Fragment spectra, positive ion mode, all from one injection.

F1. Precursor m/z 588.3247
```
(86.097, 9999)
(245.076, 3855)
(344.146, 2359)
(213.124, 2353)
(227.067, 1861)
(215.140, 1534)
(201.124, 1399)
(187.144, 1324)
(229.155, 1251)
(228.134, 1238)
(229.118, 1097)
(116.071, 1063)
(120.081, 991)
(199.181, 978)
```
Tentative composition C26H46N5O10+. Retention 2.3 min.
Assigned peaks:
- m/z 86.097 C5H12N+
- m/z 116.071 C5H10NO2+
- m/z 120.081 C8H10N+
- m/z 187.144 C9H19N2O2+
- m/z 199.181 C11H23N2O+
- m/z 201.124 C9H17N2O3+
- m/z 213.124 C10H17N2O3+
- m/z 215.140 C10H19N2O3+
- m/z 227.067 C9H11N2O5+
- m/z 228.134 C10H18N3O3+
- m/z 229.118 C10H17N2O4+
- m/z 229.155 C11H21N2O3+
- m/z 344.146 C14H22N3O7+
Ranked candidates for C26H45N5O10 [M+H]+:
- CCC(C)C(NC(=O)C(N)CCC(=O)O)C(=O)NC(CC(C)C)C(=O)NC(CC(=O)O)C(=O)NC(C(=O)O)C(C)C 0.21
- CC(C)CC(N)C(=O)NC(CC(=O)O)C(=O)NC(CCC(=O)O)C(=O)NC(CC(C)C)C(=O)NC(C(=O)O)C(C)C (in silico) 0.03
- not listed 0.76

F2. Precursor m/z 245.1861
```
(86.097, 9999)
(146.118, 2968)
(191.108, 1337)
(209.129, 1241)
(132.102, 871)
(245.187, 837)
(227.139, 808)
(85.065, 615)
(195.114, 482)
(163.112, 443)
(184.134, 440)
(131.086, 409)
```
C12H25N2O3+; most likely C12H24N2O3 as [M+H]+. No structure assigned. Likely class: Carboxylic acids and derivatives. Retention 2.3 min.
Assigned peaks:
- m/z 85.065 C5H9O+
- m/z 86.097 C5H12N+
- m/z 131.086 C10H11+
- m/z 132.102 C6H14NO2+
- m/z 146.118 C7H16NO2+ loss of C5H9NO
- m/z 163.112 C11H15O+ loss of CH10N2O2
- m/z 184.134 C10H18NO2+ loss of C2H7NO
- m/z 245.187 C12H25N2O3+ (precursor)

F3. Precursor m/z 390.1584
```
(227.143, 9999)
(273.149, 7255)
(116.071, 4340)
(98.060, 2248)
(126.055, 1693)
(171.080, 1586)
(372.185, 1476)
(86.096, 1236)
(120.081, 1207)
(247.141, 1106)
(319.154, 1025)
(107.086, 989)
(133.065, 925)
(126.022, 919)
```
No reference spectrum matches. Formula candidates: C19H25N3O4P+ (81% of fragment height). By mass alone: 126.055 C6H8NO2+, 120.081 C8H10N+, 116.071 C5H10NO2+, 107.086 C8H11+, 98.060 C5H8NO+, 86.096 C5H12N+. Retention 2.5 min.

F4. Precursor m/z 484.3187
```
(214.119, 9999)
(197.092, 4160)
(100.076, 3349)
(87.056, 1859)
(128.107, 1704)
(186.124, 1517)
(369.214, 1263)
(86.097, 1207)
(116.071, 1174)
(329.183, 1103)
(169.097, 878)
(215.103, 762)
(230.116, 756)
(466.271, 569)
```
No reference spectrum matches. No formula scored well. By mass alone: 169.097 C8H13N2O2+, 128.107 C7H14NO+, 116.071 C5H10NO2+, 100.076 C5H10NO+, 87.056 C3H7N2O+, 86.097 C5H12N+. Retention 2.2 min.

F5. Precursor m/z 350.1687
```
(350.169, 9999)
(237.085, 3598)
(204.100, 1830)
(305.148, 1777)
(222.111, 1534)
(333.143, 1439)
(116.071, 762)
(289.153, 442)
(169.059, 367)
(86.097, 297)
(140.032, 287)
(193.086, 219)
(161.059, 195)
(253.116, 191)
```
Tentative composition C15H25N3NaO5+. Retention 2.2 min.
Assigned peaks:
- m/z 86.097 C5H12N+
- m/z 116.071 C5H10NO2+
- m/z 140.032 C4H7NNaO3+
- m/z 161.059 C10H9O2+
- m/z 169.059 C5H10N2NaO3+
- m/z 193.086 C11H13O3+
- m/z 204.100 C10H15NNaO2+
- m/z 222.111 C10H17NNaO3+
- m/z 237.085 C9H14N2NaO4+
- m/z 253.116 C10H18N2NaO4+ loss of C5H7NO
- m/z 289.153 C14H22N2NaO3+ loss of CH3NO2
- m/z 305.148 C14H22N2NaO4+ loss of CH3NO
- m/z 333.143 C15H22N2NaO5+ loss of NH3
- m/z 350.169 C15H25N3NaO5+ (precursor)

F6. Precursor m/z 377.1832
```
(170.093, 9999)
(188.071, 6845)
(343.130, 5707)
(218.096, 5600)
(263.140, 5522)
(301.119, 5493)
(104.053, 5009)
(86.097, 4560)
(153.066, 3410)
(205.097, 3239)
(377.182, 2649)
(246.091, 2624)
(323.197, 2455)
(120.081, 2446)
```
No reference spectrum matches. Formula candidates: C18H25N4O5+ (80% of fragment height). By mass alone: 170.093 C7H12N3O2+, 153.066 C7H9N2O2+, 120.081 C8H10N+, 86.097 C5H12N+. Retention 2.1 min.

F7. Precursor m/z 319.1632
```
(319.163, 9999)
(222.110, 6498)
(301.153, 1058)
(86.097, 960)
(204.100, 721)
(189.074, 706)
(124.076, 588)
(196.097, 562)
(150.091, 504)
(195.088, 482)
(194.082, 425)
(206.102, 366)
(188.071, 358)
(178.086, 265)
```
C15H24N2NaO4+; most likely C15H24N2O4 as [M+Na]+. No structure assigned. A better scan would help confirm this. Retention 2.4 min.
Assigned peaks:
- m/z 86.097 C5H12N+
- m/z 124.076 C7H10NO+
- m/z 150.091 C9H12NO+
- m/z 178.086 C10H12NO2+
- m/z 194.082 C10H12NO3+
- m/z 196.097 C10H14NO3+
- m/z 204.100 C10H15NNaO2+
- m/z 222.110 C10H17NNaO3+ loss of C5H7NO
- m/z 301.153 C15H22N2NaO3+ loss of H2O
- m/z 319.163 C15H24N2NaO4+ (precursor)

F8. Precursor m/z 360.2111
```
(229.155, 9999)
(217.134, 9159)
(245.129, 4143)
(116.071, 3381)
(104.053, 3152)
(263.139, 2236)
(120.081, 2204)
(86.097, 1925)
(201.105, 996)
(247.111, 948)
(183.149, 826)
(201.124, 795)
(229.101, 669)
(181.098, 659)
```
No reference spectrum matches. No formula scored well. By mass alone: 120.081 C8H10N+, 116.071 C5H10NO2+, 86.097 C5H12N+. Retention 2.1 min.

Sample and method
Sample origin: Mus musculus
Mass spectrometer: Q Exactive
Material: feces
Study: IHCair BSH mouse fecal QE
Tags: mouse, fecal, hypoxia, bile salt hydrolase, bile
